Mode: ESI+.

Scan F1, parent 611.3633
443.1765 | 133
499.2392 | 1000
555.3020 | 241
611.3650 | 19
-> Best ion formula, uncertain: C40H52O3P+. Class: Benzene and substituted derivatives. (p = 0.66). tR 16.6 min.
Peak assignments: 443.1765 C28H28O3P+; 499.2392 C32H36O3P+; 555.3020 C36H44O3P+ (loss of C4H8); 611.3650 C40H52O3P+ (precursor)
Candidates for C40H51O3P [M+H]+, with the chance of each: CC(C)(C)c1ccc(OP(Oc2ccc(-c3ccccc3)cc2)Oc2ccc(C(C)(C)C)cc2C(C)(C)C)c(C(C)(C)C)c1 (in silico) 0.10; other 0.90

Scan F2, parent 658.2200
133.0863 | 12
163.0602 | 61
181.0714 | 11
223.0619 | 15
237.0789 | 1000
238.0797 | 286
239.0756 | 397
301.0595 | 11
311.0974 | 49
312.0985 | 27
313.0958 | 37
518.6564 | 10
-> Candidate ion formulas, none certain: C29H37N3NaO13+ (score 0.37, explains 97%). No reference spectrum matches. tR 16.8 min.

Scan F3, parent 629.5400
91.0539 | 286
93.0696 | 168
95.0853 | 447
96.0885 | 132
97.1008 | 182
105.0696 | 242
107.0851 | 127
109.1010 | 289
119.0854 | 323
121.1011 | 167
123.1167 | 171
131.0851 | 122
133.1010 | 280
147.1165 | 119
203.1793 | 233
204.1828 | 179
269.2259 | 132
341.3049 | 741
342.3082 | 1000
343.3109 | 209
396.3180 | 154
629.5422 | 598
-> Best ion formula, uncertain: C41H71O4+. What was isolated is the M+2 isotope of that ion. (p = 0.82). tR 17.0 min.

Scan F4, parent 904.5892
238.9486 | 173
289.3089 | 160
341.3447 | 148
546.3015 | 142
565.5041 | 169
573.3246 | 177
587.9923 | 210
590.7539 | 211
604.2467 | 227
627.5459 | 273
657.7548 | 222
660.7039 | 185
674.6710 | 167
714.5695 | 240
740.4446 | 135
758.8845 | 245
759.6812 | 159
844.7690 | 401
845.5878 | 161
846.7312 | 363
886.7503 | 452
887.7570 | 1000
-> Best ion formula, uncertain: C47H87NO13P+. Much of the strong signal is not assigned to this ion. tR 17.2 min.

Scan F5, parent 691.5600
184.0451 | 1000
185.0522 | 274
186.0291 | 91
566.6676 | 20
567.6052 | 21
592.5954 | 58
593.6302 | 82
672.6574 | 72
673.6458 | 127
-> Reads as inorganic or metal-containing ion. A better scan would help confirm this. (p = 0.69). tR 17.2 min.

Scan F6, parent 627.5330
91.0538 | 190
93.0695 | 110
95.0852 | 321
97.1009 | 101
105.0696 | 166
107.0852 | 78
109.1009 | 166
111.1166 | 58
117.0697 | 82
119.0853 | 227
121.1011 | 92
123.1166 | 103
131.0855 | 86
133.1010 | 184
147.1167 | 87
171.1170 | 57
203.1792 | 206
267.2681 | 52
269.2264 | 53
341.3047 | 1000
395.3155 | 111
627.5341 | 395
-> Best ion formula, uncertain: C41H71O4+. tR 17.2 min.
Peak assignments: 91.0538 C7H7+; 93.0695 C7H9+; 95.0852 C7H11+; 97.1009 C7H13+; 105.0696 C8H9+; 107.0852 C8H11+; 109.1009 C8H13+; 111.1166 C8H15+; 117.0697 C9H9+; 119.0853 C9H11+; 121.1011 C9H13+; 123.1166 C9H15+; 131.0855 C10H11+; 133.1010 C10H13+; 147.1167 C11H15+; 171.1170 C13H15+; 203.1792 C15H23+; 267.2681 C18H35O+; 269.2264 C20H29+; 341.3047 C21H41O3+; 395.3155 C24H43O4+; 627.5341 C41H71O4+ (precursor)

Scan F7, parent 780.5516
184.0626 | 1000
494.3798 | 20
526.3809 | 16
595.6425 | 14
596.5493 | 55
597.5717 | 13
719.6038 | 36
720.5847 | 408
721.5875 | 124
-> Best ion formula, uncertain: C44H79NO8P+. Much of the strong signal is not assigned to this ion. tR 17.3 min.

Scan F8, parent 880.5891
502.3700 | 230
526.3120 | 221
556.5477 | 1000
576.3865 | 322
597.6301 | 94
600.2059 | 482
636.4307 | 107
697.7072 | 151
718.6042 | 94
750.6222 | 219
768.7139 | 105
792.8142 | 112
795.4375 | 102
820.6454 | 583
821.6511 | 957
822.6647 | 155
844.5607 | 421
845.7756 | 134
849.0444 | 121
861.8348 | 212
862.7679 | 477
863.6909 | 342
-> Best ion formula, uncertain: C45H87NO13P+. tR 17.3 min.

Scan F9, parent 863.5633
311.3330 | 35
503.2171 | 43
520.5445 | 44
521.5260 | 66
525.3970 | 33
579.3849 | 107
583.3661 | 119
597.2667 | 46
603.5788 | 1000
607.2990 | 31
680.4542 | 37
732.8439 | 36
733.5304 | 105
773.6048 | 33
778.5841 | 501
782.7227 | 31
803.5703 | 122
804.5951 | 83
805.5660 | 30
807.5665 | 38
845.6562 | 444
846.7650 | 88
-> Best ion formula, uncertain: C45H84O13P+. A better scan would help confirm this. tR 17.3 min.

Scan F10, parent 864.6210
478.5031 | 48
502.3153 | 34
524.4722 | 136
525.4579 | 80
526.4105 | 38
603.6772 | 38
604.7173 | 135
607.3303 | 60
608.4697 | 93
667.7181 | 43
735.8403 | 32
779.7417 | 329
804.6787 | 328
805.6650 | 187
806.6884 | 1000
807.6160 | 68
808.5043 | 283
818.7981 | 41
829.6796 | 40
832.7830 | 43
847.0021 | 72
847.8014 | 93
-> Best ion formula, uncertain: C46H90NO11S+. A better scan would help confirm this. Much of the strong signal is not assigned to this ion. tR 17.4 min.

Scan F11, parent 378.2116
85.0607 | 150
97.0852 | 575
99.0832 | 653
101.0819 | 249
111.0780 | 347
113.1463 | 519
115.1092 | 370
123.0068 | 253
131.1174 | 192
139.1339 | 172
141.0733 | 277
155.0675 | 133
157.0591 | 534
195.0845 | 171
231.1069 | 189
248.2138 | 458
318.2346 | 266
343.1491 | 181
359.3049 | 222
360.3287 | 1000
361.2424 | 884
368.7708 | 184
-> Small ions: 131.1174 C6H15N2O+, 101.0819 C3H9N4+. No confident formula. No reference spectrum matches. tR 17.5 min.

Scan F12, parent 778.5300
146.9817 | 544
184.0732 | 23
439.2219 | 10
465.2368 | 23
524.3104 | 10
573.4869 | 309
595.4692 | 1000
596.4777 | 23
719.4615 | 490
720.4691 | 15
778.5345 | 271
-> Best ion formula, uncertain: C42H78NNaO8P+. Class: Glycerophospholipids. (p = 0.51). tR 17.5 min.
Peak assignments: 146.9817 C2H5NaO4P+; 719.4615 C39H69NaO8P+ (loss of C3H9N); 778.5345 C42H78NNaO8P+ (precursor)

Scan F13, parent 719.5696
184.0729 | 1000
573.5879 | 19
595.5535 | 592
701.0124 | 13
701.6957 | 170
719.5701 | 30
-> Tentatively the lipid SM 34:1;O3 (C39H79N2O7P, [M+H]+). A better scan would help confirm this. (p = 0.67). tR 17.6 min.
Peak assignments: 184.0729 C5H15NO4P+; 719.5701 C39H80N2O7P+ (precursor)

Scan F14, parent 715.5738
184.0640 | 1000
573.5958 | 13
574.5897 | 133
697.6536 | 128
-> Best ion formula, uncertain: C40H80N2O6P+. (p = 0.58). tR 17.6 min.
Peak assignments: 574.5897 C39H76NO+

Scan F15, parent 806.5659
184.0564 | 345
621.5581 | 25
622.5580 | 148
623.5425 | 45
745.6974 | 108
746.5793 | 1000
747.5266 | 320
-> Best ion formula, uncertain: C46H81NO8P+. A better scan would help confirm this. tR 17.8 min.

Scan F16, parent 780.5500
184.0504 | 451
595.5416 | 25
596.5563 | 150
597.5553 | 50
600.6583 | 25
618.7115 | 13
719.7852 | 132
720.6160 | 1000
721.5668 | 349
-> Best ion formula, uncertain: C42H80NNaO8P+. Much of the strong signal is not assigned to this ion. tR 17.8 min.

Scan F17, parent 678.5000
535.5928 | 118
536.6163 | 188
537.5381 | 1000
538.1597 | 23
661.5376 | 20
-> Reads as inorganic or metal-containing ion. (p = 0.80). tR 18.1 min.

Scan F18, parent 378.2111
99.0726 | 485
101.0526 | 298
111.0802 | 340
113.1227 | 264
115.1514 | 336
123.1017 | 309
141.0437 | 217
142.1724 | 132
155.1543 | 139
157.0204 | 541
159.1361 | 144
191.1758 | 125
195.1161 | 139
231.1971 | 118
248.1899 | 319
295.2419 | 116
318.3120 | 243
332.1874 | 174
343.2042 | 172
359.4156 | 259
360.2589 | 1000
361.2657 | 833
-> Small ions: 155.1543 C9H19N2+, 111.0802 C7H11O+. No confident formula. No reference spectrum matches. tR 18.2 min.

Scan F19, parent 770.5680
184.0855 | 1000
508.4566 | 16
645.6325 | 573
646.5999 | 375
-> Best ion formula, uncertain: C43H81NO8P+. Class: Glycerophospholipids. (p = 0.69). tR 18.2 min.

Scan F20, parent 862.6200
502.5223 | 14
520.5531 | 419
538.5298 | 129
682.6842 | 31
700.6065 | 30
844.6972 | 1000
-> Best ion formula, uncertain: C46H88NO13+. A better scan would help confirm this. Much of the strong signal is not assigned to this ion. tR 18.4 min.

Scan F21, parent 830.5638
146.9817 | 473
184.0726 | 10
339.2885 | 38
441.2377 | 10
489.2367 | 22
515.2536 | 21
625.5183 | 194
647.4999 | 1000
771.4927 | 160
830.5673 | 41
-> Ion C46H82NNaO8P+, likely [M+Na]+ of C46H82NO8P; structure open. Class: Glycerophospholipids. (p = 0.78). tR 18.9 min.
Peak assignments: 146.9817 C2H5NaO4P+; 771.4927 C43H73NaO8P+ (loss of C3H9N); 830.5673 C46H82NNaO8P+ (precursor)

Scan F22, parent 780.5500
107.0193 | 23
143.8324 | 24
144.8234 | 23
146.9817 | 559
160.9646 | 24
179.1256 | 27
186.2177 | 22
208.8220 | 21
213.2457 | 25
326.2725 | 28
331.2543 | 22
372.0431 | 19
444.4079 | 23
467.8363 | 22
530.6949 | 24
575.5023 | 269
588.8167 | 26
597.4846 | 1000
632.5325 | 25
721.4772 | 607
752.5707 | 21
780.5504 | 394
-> Ion C42H80NNaO8P+, likely [M+Na]+ of C42H80NO8P; structure open. Class: Glycerophospholipids. (p = 0.81). tR 19.0 min.
Peak assignments: 146.9817 C2H5NaO4P+; 721.4772 C39H71NaO8P+ (loss of C3H9N); 780.5504 C42H80NNaO8P+ (precursor)

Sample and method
Instrument: LTQ Velos ETD
Study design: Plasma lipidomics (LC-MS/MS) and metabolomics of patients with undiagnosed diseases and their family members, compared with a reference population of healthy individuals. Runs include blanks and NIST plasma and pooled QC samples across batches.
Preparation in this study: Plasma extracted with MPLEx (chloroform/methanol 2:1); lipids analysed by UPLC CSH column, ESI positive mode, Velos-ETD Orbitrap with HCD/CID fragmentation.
Run type: pooled QC
Method: LC-MS/MS lipidomics, positive mode
Study: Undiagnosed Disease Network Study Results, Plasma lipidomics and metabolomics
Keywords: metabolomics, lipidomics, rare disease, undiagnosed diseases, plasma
